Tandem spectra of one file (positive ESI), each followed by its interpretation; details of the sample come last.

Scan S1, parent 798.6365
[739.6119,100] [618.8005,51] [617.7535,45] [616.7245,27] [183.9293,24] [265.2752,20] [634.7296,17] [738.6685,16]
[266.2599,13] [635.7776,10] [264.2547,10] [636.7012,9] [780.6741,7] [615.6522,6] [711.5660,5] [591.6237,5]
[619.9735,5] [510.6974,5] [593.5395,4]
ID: Tentative composition C46H89NO7P+. This ion alone may not settle the call. Some main peaks are unassigned, so the spectrum may be mixed. RT 62.3 min.

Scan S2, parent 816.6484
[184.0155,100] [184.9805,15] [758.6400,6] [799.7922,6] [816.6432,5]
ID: Probably PC 38:1, C46H90NO8P, as [M+H]+. RT 62.3 min.
Annotated peaks: 184.0155: C7H7NO3P+; 758.6400: C44H89NO6P+ (loss of C2H2O2); 816.6432: C46H91NO8P+ precursor

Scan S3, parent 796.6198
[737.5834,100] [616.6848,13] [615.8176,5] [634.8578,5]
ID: Tentative composition C44H88NNaO7P+. A better scan would help confirm this. RT 62.6 min.

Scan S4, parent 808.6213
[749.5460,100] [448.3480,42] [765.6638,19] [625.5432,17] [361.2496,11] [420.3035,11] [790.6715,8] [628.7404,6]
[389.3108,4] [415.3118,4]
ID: A weak lead: PA O-44:6, C47H83O7P, [M+NH4]+. RT 62.5 min.
Annotated peaks: 361.2496: C19H38O4P+; 625.5432: C41H71NO3+•; 749.5460: C44H78O7P+ (loss of C3H9N)

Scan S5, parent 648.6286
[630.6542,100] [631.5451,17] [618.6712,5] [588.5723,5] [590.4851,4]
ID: Tentative composition C42H82NO3+. A better scan would help confirm this. Some main peaks are unassigned, so the spectrum may be mixed. RT 62.6 min.

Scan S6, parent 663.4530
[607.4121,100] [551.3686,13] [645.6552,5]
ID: The ion is C42H64O4P+. A better scan would help confirm this. RT 62.6 min.

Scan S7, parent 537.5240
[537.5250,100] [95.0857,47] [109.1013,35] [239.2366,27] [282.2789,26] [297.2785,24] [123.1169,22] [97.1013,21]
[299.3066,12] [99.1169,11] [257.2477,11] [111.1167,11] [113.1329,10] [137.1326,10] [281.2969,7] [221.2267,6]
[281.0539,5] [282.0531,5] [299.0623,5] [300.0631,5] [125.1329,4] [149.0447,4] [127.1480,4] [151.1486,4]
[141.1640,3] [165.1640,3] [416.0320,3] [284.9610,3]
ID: Tentative formulas, best first: C35H69O3+, score 0.79. If right, neutral C35H68O3, [M+H]+. Assuming C35H69O3+: fragment formulas: 297.2785 C19H37O2+, 257.2477 C16H33O2+, 239.2366 C16H31O+, 221.2267 C16H29+, 165.1640 C12H21+, 151.1486 C11H19+, 141.1640 C10H21+, 137.1326 C10H17+, 127.1480 C9H19+, 125.1329 C9H17+, 123.1169 C9H15+, 113.1329 C8H17+, 111.1167 C8H15+, 109.1013 C8H13+, 99.1169 C7H15+, 97.1013 C7H13+, 95.0857 C7H11+. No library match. RT 62.0 min.

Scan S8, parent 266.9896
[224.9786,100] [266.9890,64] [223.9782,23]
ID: Likely inorganic or metal-containing ion. RT 62.0 min.

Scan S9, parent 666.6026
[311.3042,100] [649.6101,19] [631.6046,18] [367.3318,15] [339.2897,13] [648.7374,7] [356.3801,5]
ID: Tentative composition C41H80NO5+. Some main peaks are unassigned, so the spectrum may be mixed. RT 62.5 min.

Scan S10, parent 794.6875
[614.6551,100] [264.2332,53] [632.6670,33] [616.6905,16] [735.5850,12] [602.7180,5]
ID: The ion is C48H92NO7+. A better scan would help confirm this. RT 62.4 min.

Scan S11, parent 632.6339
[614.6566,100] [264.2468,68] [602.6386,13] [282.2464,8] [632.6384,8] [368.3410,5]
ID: The ion is C42H82NO2+. A better scan would help confirm this. Some main peaks are unassigned, so the spectrum may be mixed. RT 62.3 min.

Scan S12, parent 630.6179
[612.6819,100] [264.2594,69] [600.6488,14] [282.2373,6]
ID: The ion is C42H80NO2+. A better scan would help confirm this. Some main peaks are unassigned, so the spectrum may be mixed. RT 62.7 min.

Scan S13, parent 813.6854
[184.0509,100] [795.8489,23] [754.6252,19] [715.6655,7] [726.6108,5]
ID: Likely formula C47H93N2O6P ([M+H]+, ion C47H94N2O6P+). A better scan would help confirm this. RT 62.8 min.
Annotated peaks: 184.0509: C12H8O2+•

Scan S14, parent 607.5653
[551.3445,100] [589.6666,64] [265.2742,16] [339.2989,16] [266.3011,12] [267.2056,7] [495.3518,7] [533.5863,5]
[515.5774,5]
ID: Tentative composition C39H75O4+. A better scan would help confirm this. RT 62.7 min.

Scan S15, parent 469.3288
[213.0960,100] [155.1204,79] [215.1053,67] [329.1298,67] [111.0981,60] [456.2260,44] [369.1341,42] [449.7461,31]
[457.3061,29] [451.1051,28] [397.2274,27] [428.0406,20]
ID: Tentative composition C28H46NaO4+. A better scan would help confirm this. RT 62.0 min.

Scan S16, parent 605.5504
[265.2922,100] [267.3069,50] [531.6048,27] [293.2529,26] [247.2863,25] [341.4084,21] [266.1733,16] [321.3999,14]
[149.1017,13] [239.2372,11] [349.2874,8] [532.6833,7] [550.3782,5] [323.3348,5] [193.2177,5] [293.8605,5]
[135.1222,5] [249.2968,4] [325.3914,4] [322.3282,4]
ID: Tentative composition C39H73O4+. RT 62.4 min.

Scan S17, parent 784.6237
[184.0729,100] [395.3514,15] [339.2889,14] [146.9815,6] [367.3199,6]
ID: Probably PE O-40:3, C45H86NO7P, as [M+H]+. RT 62.2 min.
Annotated peaks: 184.0729: C5H15NO4P+; 339.2889: C21H39O3+; 367.3199: C23H43O3+; 395.3514: C25H47O3+

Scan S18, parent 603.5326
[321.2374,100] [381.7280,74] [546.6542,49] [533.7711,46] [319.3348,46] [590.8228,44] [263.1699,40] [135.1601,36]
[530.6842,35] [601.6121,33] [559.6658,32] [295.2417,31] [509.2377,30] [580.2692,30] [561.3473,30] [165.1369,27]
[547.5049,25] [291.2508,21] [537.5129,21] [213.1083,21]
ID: Tentative composition C37H72NaO4+. This ion alone may not settle the call. RT 62.4 min.

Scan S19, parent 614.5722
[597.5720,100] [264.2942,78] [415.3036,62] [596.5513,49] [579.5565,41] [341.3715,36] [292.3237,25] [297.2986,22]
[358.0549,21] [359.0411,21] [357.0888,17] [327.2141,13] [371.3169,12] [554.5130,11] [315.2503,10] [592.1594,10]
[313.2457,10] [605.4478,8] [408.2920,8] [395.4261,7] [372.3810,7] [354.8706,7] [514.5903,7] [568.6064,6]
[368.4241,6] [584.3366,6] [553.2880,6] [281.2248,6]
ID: Tentative composition C37H76NO5+. RT 62.1 min.

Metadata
Organism or sample type: Homo sapiens
Acquired on: LTQ Orbitrap Velos
Extract: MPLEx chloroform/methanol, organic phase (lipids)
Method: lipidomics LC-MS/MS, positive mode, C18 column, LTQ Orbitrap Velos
Strain: Calu-3
Material: cultured lung cells, lipid extract
Treatment: mock infection
Time: 0 h
Dataset: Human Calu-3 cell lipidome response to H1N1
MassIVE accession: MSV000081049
